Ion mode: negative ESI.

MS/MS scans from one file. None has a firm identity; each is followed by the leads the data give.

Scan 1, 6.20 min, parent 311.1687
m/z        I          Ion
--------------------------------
183.0122   663        C8H7O3S- (C9H20 lost)
202.0788   72
311.1689   999        precursor
What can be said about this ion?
[M-H]- of C17H28O3S; a weak lead is 4-undecan-2-ylbenzenesulfonic acid, CCCCCCCCCC(C)c1ccc(S(=O)(=O)O)cc1 or something close to it. Likely class: Benzene and substituted derivatives. A better scan would help confirm this.
Structure candidates for C17H28O3S [M-H]-, most likely first: 0.14 4-undecan-2-ylbenzenesulfonic acid, CCCCCCCCCC(C)c1ccc(S(=O)(=O)O)cc1; 0.04 4-undecan-3-ylbenzenesulfonic acid, CCCCCCCCC(CC)c1ccc(S(=O)(=O)O)cc1; 0.03 C11-LAS, CCCCCCC(CCCC)c1ccc(S(=O)(=O)O)cc1; 0.79 none of these

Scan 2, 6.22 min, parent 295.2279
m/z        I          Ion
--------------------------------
157.0872   601        C8H13O3- (C10H18 lost)
202.0788   191
277.2176   538        C18H29O2- (H2O lost)
295.2283   999        precursor
What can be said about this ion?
A weak lead: FA 18:2;O, C18H32O3, [M-H]-.

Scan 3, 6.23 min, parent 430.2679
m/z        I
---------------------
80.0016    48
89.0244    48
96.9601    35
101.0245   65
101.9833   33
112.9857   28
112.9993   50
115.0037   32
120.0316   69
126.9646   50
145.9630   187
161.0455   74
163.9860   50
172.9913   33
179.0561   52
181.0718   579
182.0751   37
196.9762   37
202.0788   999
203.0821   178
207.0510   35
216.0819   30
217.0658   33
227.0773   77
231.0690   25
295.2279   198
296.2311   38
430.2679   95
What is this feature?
C26H37O5-; most likely C26H38O5 as [M-H]-. No structure assigned. Likely class: Prenol lipids. The selected precursor is its M+1 isotope peak.

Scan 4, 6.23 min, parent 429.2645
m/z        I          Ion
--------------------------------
202.0788   63
208.0740   147        C11H12O4-•
429.2645   999        precursor
Annotation?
C26H37O5-; most likely C26H38O5 as [M-H]-. No structure assigned. Likely class: Prenol lipids. A better scan would help confirm this.
Structure candidates for C26H38O5 [M-H]-, most likely first: 0.18 COC(=O)C1=C(C)C(C)(CC=C(C)CCC=C(C)CCC2OC2(C)C)C(=O)C(C)=C1O; 0.17 C=C1CCC(O)C(C)(C)C1CCC(C)=CCC1(C)C(=O)C(C)=C(O)C(C(=O)OC)=C1C; 0.03 Simplicissin, COC(=O)C1=C(C)C2(C)CC3(OC2=C(C)C1=O)C(C)CCC1C(C)(C)C(O)CCC13C; 0.03 COC(=O)C1=C(O)C(C)(CC=C(C)CCC=C(C)CCC2OC2(C)C)C(=O)C(C)=C1C; 0.59 none of these

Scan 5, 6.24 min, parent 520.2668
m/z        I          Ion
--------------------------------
152.9959   310
202.0788   183
255.2329   794        C16H31O2-
433.2357   239        C21H38O7P- (CH6NNaO2 lost)
452.2782   999        C21H43NO7P- (CHNaO2 lost)
520.2653   986        precursor
Annotation?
A weak lead: LPE 16:0, C21H44NO7P, [M-H+HCOONa]-. Another ion of the same compound would help confirm this.

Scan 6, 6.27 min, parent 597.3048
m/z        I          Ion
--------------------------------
89.0244    75         C3H5O3-
101.0245   122        C4H5O3-
113.0245   43         C5H5O3-
120.0316   48
145.9630   107
161.0455   83         C6H9O5-
179.0561   203        C6H11O6-
181.0717   588        C6H13O6-
182.0751   37
202.0788   519
203.0821   80
225.0616   65         C7H13O8-
227.0773   88         C7H15O8-
295.2279   44         C18H31O3-
353.1029   42
423.1811   120
431.2204   40         C21H36O7P- (C6H14O5 lost)
452.2782   999        C25H40O7-•
453.2816   235
454.2841   45
496.2682   286        C26H40O9-•
497.2715   76
501.1767   48
540.3309   137
541.3342   38
564.3309   205
565.3342   70
597.3048   75         precursor
Best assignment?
A weak lead: LPI 18:1, C27H51O12P, [M-H]-. A better scan would help confirm this.

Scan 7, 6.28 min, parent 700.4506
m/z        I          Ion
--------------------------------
484.2778   237        C22H38N5O7-
498.2933   567        C23H40N5O7-
654.4439   999        C33H60N5O8- (CH2O2 lost)
Which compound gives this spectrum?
Ion formula C34H62N5O10-; adduct and structure open. A better scan would help confirm this.

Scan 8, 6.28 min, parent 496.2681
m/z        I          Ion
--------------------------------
78.9591    186        O3P-
152.9959   903        C3H6O5P-
202.0788   216
341.2189   103
409.2360   869        C19H38O7P- (C3H5NO2 lost)
496.2683   999        precursor
Identity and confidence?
Likely the lipid LPS 16:0 (C22H44NO9P, [M-H]-).

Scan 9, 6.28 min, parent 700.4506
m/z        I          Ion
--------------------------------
202.0788   501
341.2189   157
484.2778   288        C22H38N5O7-
498.2935   743        C23H40N5O7-
654.4438   999        C33H60N5O8- (CH2O2 lost)
Identity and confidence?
Ion formula C34H62N5O10-; adduct and structure open. A better scan would help confirm this.

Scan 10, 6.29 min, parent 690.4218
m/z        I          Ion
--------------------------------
202.0788   208
210.1613   223        C11H20N3O-
228.1719   323        C11H22N3O2-
341.2192   217        C16H29N4O4-
484.2783   368
498.2936   999        C23H40N5O7- (C10H21ClO lost)
622.4194   282
654.4448   361        C33H60N5O8- (HCl lost)
Annotation?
Ion formula probably C33H61ClN5O8-. A better scan would help confirm this.

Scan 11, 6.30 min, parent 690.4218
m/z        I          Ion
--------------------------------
484.2777   555        C22H38N5O7-
654.4453   274        C33H60N5O8- (HCl lost)
690.4214   999        precursor
Which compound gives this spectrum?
Ion formula probably C33H61ClN5O8-. A better scan would help confirm this.

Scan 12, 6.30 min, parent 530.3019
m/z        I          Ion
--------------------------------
78.9591    220
202.0788   109
255.2330   999        C16H31O2-
480.3094   912
What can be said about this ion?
Likely the lipid LPC 16:0 (C24H50NO7P, [M+Cl]-).

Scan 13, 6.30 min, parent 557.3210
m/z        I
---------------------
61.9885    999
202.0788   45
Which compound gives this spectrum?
Ion formula C26H52ClNO7P-; adduct and structure open. Likely class: Glycerophospholipids. The selected precursor is its M+1 isotope peak.

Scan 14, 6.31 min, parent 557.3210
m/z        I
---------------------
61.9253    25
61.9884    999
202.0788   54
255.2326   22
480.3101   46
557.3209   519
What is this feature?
Ion formula C26H52ClNO7P-; adduct and structure open. Likely class: Glycerophospholipids. The selected precursor is its M+1 isotope peak.

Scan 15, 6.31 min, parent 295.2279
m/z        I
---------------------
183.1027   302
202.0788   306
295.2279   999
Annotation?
Ion formula C18H31O3-; adduct and structure open.

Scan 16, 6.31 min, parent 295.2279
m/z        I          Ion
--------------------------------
183.1025   167        C10H15O3- (C8H16 lost)
202.0788   91
295.2277   999        precursor
Best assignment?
C18H31O3-; most likely C18H32O3 as [M-H]-. No structure assigned. Likely class: Fatty Acyls.

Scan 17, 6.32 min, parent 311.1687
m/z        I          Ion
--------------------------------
183.0122   567        C8H7O3S- (C9H20 lost)
202.0788   69
311.1689   999        precursor
Annotation?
[M-H]- of C17H28O3S; a weak lead is 4-undecan-2-ylbenzenesulfonic acid, CCCCCCCCCC(C)c1ccc(S(=O)(=O)O)cc1 or something close to it. Likely class: Benzene and substituted derivatives. A better scan would help confirm this.
Structure candidates for C17H28O3S [M-H]-, most likely first: 0.13 4-undecan-2-ylbenzenesulfonic acid, CCCCCCCCCC(C)c1ccc(S(=O)(=O)O)cc1; 0.04 4-undecan-3-ylbenzenesulfonic acid, CCCCCCCCC(CC)c1ccc(S(=O)(=O)O)cc1; 0.03 C11-LAS, CCCCCCC(CCCC)c1ccc(S(=O)(=O)O)cc1; 0.80 none of these

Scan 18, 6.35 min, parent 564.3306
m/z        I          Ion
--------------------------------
80.0016    55
89.0244    58         C3H5O3-
101.0245   125        C4H5O3-
112.9994   42
113.0245   36
120.0316   67
126.9647   48
145.9630   155
161.0455   115        C6H9O5-
179.0561   120        C6H11O6-
181.0717   999        C6H13O6-
182.0751   68
202.0788   859
203.0821   143
207.0510   46
217.0659   37
225.0615   43
227.0772   159
295.2278   71         C18H31O3-
311.1688   50
429.2645   39
478.2939   87         C23H45NO7P- (C4H6O2 lost)
501.1765   33
537.0829   80
540.3309   319
541.3344   99
553.0775   44
564.3307   62         precursor
Which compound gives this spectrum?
C27H51NO9P-; most likely C26H50NO7P as [M+HCOO]-. No structure assigned. Likely class: Glycerophospholipids. A better scan would help confirm this.

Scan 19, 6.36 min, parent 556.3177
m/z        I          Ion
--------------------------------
61.9884    111
281.2487   999        C18H33O2-
506.3251   602
Which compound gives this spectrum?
Ion formula C26H52ClNO7P-; adduct and structure open. Likely class: Glycerophospholipids.
